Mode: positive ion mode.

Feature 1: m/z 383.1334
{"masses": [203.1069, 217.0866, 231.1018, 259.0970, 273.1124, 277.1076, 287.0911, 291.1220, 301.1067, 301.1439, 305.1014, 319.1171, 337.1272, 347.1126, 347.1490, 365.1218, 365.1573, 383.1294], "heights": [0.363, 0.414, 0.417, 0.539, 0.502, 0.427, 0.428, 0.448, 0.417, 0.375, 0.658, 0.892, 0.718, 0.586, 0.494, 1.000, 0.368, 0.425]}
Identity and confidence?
Ion C18H23O9+, likely [M+H]+ of C18H22O9; structure open. tR 12.1 min.
Peak assignments: m/z 203.1069 C13H15O2+ | m/z 217.0866 C13H13O3+ | m/z 231.1018 C14H15O3+ | m/z 259.0970 C15H15O4+ | m/z 273.1124 C16H17O4+ | m/z 277.1076 C15H17O5+ | m/z 287.0911 C16H15O5+ | m/z 291.1220 C16H19O5+ | m/z 301.1067 C17H17O5+ | m/z 305.1014 C16H17O6+ | m/z 319.1171 C17H19O6+ | m/z 347.1126 C18H19O7+ | m/z 383.1294 C18H23O9+ (precursor)

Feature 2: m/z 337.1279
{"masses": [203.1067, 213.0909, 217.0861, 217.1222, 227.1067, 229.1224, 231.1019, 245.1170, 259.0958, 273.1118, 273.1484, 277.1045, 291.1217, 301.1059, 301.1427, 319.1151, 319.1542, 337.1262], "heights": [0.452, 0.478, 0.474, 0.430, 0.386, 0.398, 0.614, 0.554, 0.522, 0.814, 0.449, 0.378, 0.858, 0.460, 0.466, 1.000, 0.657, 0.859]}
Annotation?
Precursor loses 2 H2O to 301.1059, CH2O2 to 291.1217, CH2O2 + H2O to 273.1118. Formula: undetermined. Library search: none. tR 12.1 min.

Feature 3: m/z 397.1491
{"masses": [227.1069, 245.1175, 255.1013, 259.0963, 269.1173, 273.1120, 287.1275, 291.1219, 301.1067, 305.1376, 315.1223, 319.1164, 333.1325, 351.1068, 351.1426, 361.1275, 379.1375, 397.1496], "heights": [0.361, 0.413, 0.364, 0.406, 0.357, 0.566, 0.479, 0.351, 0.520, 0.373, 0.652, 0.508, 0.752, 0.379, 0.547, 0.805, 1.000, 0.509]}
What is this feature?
Ion C19H25O9+, likely [M+H]+ of C19H24O9; structure open. tR 12.2 min.
Peak assignments: m/z 227.1069 C15H15O2+ | m/z 245.1175 C15H17O3+ | m/z 255.1013 C16H15O3+ | m/z 259.0963 C15H15O4+ | m/z 269.1173 C17H17O3+ | m/z 273.1120 C16H17O4+ | m/z 287.1275 C17H19O4+ | m/z 291.1219 C16H19O5+ | m/z 301.1067 C17H17O5+ | m/z 305.1376 C17H21O5+ | m/z 315.1223 C18H19O5+ | m/z 333.1325 C18H21O6+ | m/z 351.1068 C17H19O8+ | m/z 361.1275 C19H21O7+ | m/z 397.1496 C19H25O9+ (precursor)

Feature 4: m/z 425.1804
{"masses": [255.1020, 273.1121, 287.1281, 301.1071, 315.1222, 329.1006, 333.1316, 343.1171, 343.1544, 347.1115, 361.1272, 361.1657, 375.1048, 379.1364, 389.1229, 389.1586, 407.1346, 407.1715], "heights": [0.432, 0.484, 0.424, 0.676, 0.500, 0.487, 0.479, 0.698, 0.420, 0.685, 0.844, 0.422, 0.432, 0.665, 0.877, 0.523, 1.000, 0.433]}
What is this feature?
Ion C21H29O9+, likely [M+H]+ of C21H28O9; structure open. tR 12.2 min.

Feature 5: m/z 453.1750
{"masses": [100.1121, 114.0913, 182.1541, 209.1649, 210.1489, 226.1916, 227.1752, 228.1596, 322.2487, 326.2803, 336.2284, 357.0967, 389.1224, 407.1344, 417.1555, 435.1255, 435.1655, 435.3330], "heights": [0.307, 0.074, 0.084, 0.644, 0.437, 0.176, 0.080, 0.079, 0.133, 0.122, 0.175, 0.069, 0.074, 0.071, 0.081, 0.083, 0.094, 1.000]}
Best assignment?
Ion formula probably C22H29O10+. This scan alone may not settle the call. tR 12.2 min.

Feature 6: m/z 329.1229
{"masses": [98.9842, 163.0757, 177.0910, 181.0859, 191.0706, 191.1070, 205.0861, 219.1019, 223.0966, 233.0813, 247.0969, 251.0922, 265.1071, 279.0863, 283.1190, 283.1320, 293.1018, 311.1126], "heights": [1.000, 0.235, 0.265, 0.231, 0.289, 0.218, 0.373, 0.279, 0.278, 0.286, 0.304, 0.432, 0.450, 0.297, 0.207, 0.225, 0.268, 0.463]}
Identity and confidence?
Ion C15H21O8+, likely [M+H]+ of C15H20O8; structure open. tR 12.2 min.
Peak assignments: m/z 163.0757 C10H11O2+ | m/z 177.0910 C11H13O2+ | m/z 181.0859 C10H13O3+ | m/z 191.0706 C11H11O3+ | m/z 191.1070 C12H15O2+ | m/z 205.0861 C12H13O3+ | m/z 219.1019 C13H15O3+ | m/z 223.0966 C12H15O4+ | m/z 233.0813 C13H13O4+ | m/z 247.0969 C14H15O4+ | m/z 251.0922 C13H15O5+ | m/z 265.1071 C14H17O5+ | m/z 279.0863 C14H15O6+ | m/z 293.1018 C15H17O6+ | m/z 311.1126 C15H19O7+
Structure candidates for C15H20O8 [M+H]+, most likely first: Anisatin, CC1CC(O)C2(O)C13CC(OC(=O)C3O)C(C)(O)C21COC1=O (0.09) | CC1CC(O)C2(O)C13CC(OC(=O)C3O)C1(O)C(=O)OCC12C (0.04) | other (0.87)

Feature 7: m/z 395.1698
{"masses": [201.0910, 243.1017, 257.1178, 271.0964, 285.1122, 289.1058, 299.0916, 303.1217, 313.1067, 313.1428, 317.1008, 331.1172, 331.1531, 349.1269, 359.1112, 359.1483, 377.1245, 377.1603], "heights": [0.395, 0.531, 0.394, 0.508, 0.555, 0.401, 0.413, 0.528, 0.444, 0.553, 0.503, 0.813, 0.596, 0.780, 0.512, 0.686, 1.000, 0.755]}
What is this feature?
Ion C20H27O8+, likely [M+H]+ of C20H26O8; structure open. tR 12.2 min.
Peak assignments: m/z 201.0910 C13H13O2+ | m/z 243.1017 C15H15O3+ | m/z 257.1178 C16H17O3+ | m/z 285.1122 C17H17O4+ | m/z 299.0916 C17H15O5+ | m/z 313.1067 C18H17O5+ | m/z 313.1428 C19H21O4+ | m/z 331.1172 C18H19O6+ | m/z 359.1483 C20H23O6+ | m/z 377.1603 C20H25O7+

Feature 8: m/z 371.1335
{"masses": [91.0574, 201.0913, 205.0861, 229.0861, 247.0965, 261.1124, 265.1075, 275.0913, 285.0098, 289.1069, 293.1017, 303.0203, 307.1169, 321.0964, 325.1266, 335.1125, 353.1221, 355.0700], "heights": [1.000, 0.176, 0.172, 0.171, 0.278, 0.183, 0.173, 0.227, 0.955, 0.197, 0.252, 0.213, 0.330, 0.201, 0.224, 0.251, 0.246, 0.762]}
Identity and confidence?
Ion C17H23O9+, likely [M+H]+ of C17H22O9; structure open. tR 12.2 min.
Peak assignments: m/z 201.0913 C13H13O2+ | m/z 205.0861 C12H13O3+ | m/z 229.0861 C14H13O3+ | m/z 247.0965 C14H15O4+ | m/z 261.1124 C15H17O4+ | m/z 265.1075 C14H17O5+ | m/z 275.0913 C15H15O5+ | m/z 289.1069 C16H17O5+ | m/z 293.1017 C15H17O6+ | m/z 307.1169 C16H19O6+ | m/z 321.0964 C16H17O7+ | m/z 335.1125 C17H19O7+
Structure candidates for C17H22O9 [M+H]+, most likely first: CC(=O)OC1CC(C)C23CC(OC(=O)C2O)C2(O)C(=O)OCC2(C)C13O (0.14) | other (0.86)

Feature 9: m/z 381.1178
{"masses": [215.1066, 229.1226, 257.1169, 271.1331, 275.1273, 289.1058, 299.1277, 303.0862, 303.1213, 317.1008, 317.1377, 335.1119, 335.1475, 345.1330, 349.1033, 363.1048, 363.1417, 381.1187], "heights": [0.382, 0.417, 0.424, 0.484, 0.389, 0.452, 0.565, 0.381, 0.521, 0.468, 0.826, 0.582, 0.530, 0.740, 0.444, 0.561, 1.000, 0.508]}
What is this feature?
Ion formula probably C18H21O9+. tR 12.2 min.
Peak assignments: m/z 215.1066 C14H15O2+ | m/z 229.1226 C15H17O2+ | m/z 257.1169 C16H17O3+ | m/z 275.1273 C16H19O4+ | m/z 303.0862 C16H15O6+ | m/z 335.1119 C17H19O7+ | m/z 381.1187 C18H21O9+ (precursor)

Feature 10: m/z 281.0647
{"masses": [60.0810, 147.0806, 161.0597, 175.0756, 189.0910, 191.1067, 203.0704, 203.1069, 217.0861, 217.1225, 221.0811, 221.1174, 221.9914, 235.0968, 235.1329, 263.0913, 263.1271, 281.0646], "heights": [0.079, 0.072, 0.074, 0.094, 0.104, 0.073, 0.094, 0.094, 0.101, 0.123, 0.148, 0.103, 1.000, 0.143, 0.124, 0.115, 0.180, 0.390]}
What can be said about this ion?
Ion C13H18BrN2+, likely [M]+ of C13H18BrN2; structure open. tR 12.3 min.

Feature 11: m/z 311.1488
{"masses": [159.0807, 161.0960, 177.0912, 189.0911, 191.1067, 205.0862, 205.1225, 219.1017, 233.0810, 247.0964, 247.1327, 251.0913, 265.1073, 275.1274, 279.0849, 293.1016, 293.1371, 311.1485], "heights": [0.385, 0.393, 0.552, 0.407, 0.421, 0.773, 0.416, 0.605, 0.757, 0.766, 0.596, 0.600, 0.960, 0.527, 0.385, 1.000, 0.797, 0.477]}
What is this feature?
Ion C16H23O6+, likely [M+H]+ of C16H22O6; structure open. tR 12.3 min.
Peak assignments: m/z 159.0807 C11H11O+ | m/z 161.0960 C11H13O+ | m/z 177.0912 C11H13O2+ | m/z 189.0911 C12H13O2+ | m/z 191.1067 C12H15O2+ | m/z 205.0862 C12H13O3+ | m/z 205.1225 C13H17O2+ | m/z 219.1017 C13H15O3+ | m/z 233.0810 C13H13O4+ | m/z 247.0964 C14H15O4+ | m/z 247.1327 C15H19O3+ | m/z 251.0913 C13H15O5+ | m/z 265.1073 C14H17O5+ | m/z 275.1274 C16H19O4+ | m/z 311.1485 C16H23O6+ (precursor)

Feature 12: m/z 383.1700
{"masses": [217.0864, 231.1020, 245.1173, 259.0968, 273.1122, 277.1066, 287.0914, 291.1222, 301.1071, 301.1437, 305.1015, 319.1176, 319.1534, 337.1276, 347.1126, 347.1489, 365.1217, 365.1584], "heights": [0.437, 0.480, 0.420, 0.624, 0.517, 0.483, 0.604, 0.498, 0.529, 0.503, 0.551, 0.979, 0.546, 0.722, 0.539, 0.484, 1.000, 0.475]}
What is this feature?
Ion C19H27O8+, likely [M+H]+ of C19H26O8; structure open. tR 12.3 min.
Peak assignments: m/z 217.0864 C13H13O3+ | m/z 231.1020 C14H15O3+ | m/z 245.1173 C15H17O3+ | m/z 273.1122 C16H17O4+ | m/z 277.1066 C15H17O5+ | m/z 287.0914 C16H15O5+ | m/z 291.1222 C16H19O5+ | m/z 301.1071 C17H17O5+ | m/z 301.1437 C18H21O4+ | m/z 305.1015 C16H17O6+ | m/z 319.1176 C17H19O6+ | m/z 319.1534 C18H23O5+ | m/z 337.1276 C17H21O7+ | m/z 347.1489 C19H23O6+

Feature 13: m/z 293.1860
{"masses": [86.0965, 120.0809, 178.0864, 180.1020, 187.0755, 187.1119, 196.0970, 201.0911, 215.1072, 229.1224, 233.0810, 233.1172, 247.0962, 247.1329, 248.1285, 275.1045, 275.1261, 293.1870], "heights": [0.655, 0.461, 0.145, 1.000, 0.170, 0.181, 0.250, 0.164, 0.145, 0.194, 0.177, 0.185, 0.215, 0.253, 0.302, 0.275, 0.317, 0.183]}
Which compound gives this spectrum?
Tentatively COC(=O)C(Cc1ccccc1)NC(=O)C(N)CC(C)C or a related isomer (C16H24N2O3, [M+H]+). tR 12.3 min.
Peak assignments: m/z 86.0965 C5H12N+ | m/z 120.0809 C8H10N+ | m/z 178.0864 C10H12NO2+ | m/z 180.1020 C10H14NO2+ | m/z 187.1119 C13H15O+ | m/z 196.0970 C10H14NO3+ | m/z 201.0911 C13H13O2+ | m/z 215.1072 C14H15O2+ | m/z 229.1224 C15H17O2+ | m/z 233.1172 C14H17O3+ | m/z 247.1329 C15H19O3+ | m/z 248.1285 C14H18NO3+ | m/z 293.1870 C16H25N2O3+ (precursor)
Structure candidates for C16H24N2O3 [M+H]+, most likely first: COC(=O)C(Cc1ccccc1)NC(=O)C(N)CC(C)C (0.23) | other (0.77)

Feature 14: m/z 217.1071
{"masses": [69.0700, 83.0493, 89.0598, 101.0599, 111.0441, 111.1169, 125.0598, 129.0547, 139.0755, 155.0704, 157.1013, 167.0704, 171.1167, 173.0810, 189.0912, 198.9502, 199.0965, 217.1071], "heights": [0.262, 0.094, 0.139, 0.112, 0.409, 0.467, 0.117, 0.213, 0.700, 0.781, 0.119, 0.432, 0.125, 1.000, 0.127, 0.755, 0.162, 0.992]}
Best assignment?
Ion formula probably C10H17O5+. tR 12.3 min.
Peak assignments: m/z 69.0700 C5H9+ | m/z 83.0493 C5H7O+ | m/z 89.0598 C4H9O2+ | m/z 101.0599 C5H9O2+ | m/z 111.0441 C6H7O2+ | m/z 111.1169 C8H15+ | m/z 125.0598 C7H9O2+ | m/z 129.0547 C6H9O3+ | m/z 139.0755 C8H11O2+ | m/z 155.0704 C8H11O3+ | m/z 167.0704 C9H11O3+ | m/z 173.0810 C8H13O4+ | m/z 199.0965 C10H15O4+ | m/z 217.1071 C10H17O5+ (precursor)

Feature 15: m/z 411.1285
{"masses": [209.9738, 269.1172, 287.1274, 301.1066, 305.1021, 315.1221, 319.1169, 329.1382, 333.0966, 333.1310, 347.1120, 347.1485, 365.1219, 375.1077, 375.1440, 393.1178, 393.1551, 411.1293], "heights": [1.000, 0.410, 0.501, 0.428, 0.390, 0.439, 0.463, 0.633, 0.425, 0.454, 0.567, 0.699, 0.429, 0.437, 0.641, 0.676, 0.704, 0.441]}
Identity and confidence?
Ion C19H23O10+, likely [M+H]+ of C19H22O10; structure open. tR 12.3 min.
Peak assignments: m/z 269.1172 C17H17O3+ | m/z 287.1274 C17H19O4+ | m/z 301.1066 C17H17O5+ | m/z 305.1021 C16H17O6+ | m/z 315.1221 C18H19O5+ | m/z 319.1169 C17H19O6+ | m/z 333.0966 C17H17O7+ | m/z 347.1120 C18H19O7+ | m/z 375.1077 C19H19O8+ | m/z 393.1178 C19H21O9+ | m/z 411.1293 C19H23O10+ (precursor)

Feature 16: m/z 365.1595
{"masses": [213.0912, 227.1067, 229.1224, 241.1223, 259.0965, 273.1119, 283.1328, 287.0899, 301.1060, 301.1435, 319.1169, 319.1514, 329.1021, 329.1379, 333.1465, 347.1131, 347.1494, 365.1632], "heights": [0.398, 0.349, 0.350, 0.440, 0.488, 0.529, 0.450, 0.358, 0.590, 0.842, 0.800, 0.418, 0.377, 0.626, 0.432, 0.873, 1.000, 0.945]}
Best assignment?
Precursor loses H2O to 347.1494, 2 H2O to 329.1379, C2H6O to 319.1169, CH2O2 + H2O to 301.1435. Formula: undetermined. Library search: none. tR 12.3 min.

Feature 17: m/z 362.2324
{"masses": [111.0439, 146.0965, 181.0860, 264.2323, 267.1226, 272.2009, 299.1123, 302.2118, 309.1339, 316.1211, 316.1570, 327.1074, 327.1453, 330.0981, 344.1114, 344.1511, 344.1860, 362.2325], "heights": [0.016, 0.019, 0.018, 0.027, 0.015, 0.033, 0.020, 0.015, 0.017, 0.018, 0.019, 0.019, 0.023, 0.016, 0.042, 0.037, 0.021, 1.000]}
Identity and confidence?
Ion formula probably C21H32NO4+. tR 12.3 min.

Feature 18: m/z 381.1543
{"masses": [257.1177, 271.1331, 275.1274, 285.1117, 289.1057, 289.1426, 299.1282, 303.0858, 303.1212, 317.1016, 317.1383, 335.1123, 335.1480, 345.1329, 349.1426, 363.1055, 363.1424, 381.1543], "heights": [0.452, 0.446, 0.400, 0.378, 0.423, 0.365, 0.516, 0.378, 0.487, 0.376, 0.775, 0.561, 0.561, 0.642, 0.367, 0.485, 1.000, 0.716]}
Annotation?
Ion C19H25O8+, likely [M+H]+ of C19H24O8; structure open. This scan alone may not settle the call. tR 12.3 min.
Peak assignments: m/z 257.1177 C16H17O3+ | m/z 271.1331 C17H19O3+ | m/z 275.1274 C16H19O4+ | m/z 285.1117 C17H17O4+ | m/z 299.1282 C18H19O4+ | m/z 303.0858 C16H15O6+ | m/z 317.1016 C17H17O6+ | m/z 317.1383 C18H21O5+ | m/z 335.1123 C17H19O7+ | m/z 345.1329 C19H21O6+ | m/z 381.1543 C19H25O8+ (precursor)

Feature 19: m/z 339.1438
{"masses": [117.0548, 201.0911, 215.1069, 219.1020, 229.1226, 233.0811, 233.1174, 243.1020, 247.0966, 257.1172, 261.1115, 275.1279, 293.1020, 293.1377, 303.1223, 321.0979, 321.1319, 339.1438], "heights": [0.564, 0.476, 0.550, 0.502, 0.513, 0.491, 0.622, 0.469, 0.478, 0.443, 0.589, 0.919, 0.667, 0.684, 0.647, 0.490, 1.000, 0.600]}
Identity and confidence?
Ion C17H23O7+, likely [M+H]+ of C17H22O7; structure open. tR 12.4 min.
Peak assignments: m/z 117.0548 C5H9O3+ | m/z 201.0911 C13H13O2+ | m/z 215.1069 C14H15O2+ | m/z 219.1020 C13H15O3+ | m/z 229.1226 C15H17O2+ | m/z 233.0811 C13H13O4+ | m/z 233.1174 C14H17O3+ | m/z 243.1020 C15H15O3+ | m/z 247.0966 C14H15O4+ | m/z 257.1172 C16H17O3+ | m/z 261.1115 C15H17O4+ | m/z 275.1279 C16H19O4+ | m/z 293.1020 C15H17O6+ | m/z 293.1377 C16H21O5+ | m/z 303.1223 C17H19O5+ | m/z 339.1438 C17H23O7+ (precursor)

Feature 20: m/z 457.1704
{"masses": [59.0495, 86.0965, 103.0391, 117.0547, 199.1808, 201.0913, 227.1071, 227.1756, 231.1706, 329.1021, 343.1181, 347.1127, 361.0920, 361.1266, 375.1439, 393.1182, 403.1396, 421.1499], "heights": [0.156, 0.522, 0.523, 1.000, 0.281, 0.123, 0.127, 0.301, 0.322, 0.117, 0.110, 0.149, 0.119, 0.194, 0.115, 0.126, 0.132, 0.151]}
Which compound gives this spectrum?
Precursor loses 2 H2O to 421.1499, 3 H2O to 403.1396. By mass alone: 117.0547 C5H9O3+, 103.0391 C4H7O3+, 86.0965 C5H12N+, 59.0495 C3H7O+. Formula: undetermined. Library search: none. tR 12.4 min.

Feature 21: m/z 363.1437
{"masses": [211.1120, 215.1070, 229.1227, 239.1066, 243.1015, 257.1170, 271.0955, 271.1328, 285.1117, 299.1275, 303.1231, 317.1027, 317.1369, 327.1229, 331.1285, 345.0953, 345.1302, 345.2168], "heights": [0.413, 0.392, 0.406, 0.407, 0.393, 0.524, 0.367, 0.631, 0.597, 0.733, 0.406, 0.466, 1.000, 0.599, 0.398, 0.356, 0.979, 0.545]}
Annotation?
Ion C19H23O7+, likely [M+H]+ of C19H22O7; structure open. tR 12.4 min.
Peak assignments: m/z 211.1120 C15H15O+ | m/z 215.1070 C14H15O2+ | m/z 229.1227 C15H17O2+ | m/z 239.1066 C16H15O2+ | m/z 243.1015 C15H15O3+ | m/z 257.1170 C16H17O3+ | m/z 271.1328 C17H19O3+ | m/z 285.1117 C17H17O4+ | m/z 299.1275 C18H19O4+ | m/z 303.1231 C17H19O5+ | m/z 317.1027 C17H17O6+ | m/z 327.1229 C19H19O5+

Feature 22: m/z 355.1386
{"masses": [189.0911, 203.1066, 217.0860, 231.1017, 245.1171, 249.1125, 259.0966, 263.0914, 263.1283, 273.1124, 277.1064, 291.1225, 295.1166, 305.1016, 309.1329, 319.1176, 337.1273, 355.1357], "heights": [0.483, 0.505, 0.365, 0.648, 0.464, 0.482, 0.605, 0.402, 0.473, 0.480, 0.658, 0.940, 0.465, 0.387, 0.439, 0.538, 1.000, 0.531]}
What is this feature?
Precursor loses H2O to 337.1273, 2 H2O to 319.1176, C2H4O2 to 295.1166, CH2O2 + H2O to 291.1225. Formula: undetermined. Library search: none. tR 12.4 min.

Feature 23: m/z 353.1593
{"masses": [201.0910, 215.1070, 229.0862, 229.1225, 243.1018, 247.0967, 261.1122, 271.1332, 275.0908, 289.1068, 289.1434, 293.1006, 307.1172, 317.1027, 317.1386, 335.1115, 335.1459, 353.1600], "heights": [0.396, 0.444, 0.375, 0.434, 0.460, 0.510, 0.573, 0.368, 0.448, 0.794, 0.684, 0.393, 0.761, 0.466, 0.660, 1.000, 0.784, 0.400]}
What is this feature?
Ion C18H25O7+, likely [M+H]+ of C18H24O7; structure open. tR 12.4 min.
Peak assignments: m/z 201.0910 C13H13O2+ | m/z 215.1070 C14H15O2+ | m/z 229.1225 C15H17O2+ | m/z 243.1018 C15H15O3+ | m/z 247.0967 C14H15O4+ | m/z 261.1122 C15H17O4+ | m/z 271.1332 C17H19O3+ | m/z 275.0908 C15H15O5+ | m/z 289.1068 C16H17O5+ | m/z 289.1434 C17H21O4+ | m/z 307.1172 C16H19O6+ | m/z 317.1386 C18H21O5+ | m/z 353.1600 C18H25O7+ (precursor)

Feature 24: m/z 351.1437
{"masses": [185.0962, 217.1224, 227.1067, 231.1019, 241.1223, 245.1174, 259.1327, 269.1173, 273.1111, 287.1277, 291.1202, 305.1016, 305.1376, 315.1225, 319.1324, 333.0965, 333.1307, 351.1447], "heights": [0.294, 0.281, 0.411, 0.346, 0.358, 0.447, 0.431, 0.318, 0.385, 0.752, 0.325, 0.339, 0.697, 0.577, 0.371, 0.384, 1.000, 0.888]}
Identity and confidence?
Ion C18H23O7+, likely [M+H]+ of C18H22O7; structure open. tR 12.4 min.
Peak assignments: m/z 185.0962 C13H13O+ | m/z 217.1224 C14H17O2+ | m/z 227.1067 C15H15O2+ | m/z 231.1019 C14H15O3+ | m/z 241.1223 C16H17O2+ | m/z 245.1174 C15H17O3+ | m/z 259.1327 C16H19O3+ | m/z 269.1173 C17H17O3+ | m/z 287.1277 C17H19O4+ | m/z 305.1016 C16H17O6+ | m/z 305.1376 C17H21O5+ | m/z 315.1225 C18H19O5+ | m/z 351.1447 C18H23O7+ (precursor)

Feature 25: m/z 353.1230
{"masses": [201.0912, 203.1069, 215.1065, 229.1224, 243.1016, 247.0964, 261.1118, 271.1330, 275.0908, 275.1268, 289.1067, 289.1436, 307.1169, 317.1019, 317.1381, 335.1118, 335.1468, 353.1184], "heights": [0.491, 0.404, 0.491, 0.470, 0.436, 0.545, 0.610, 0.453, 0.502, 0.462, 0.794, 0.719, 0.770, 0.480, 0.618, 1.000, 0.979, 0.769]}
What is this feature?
Precursor loses H2O to 335.1118, 2 H2O to 317.1019, CH2O2 to 307.1169, CH2O2 + H2O to 289.1067. Formula: undetermined. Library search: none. tR 12.4 min.

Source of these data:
Source given for the study: environmental samples
Study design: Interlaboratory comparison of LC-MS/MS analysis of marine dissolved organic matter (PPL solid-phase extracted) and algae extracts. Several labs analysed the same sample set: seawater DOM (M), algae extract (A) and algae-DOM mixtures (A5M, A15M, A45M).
Method: laboratory 24
Extract: PPL solid-phase extraction
Material: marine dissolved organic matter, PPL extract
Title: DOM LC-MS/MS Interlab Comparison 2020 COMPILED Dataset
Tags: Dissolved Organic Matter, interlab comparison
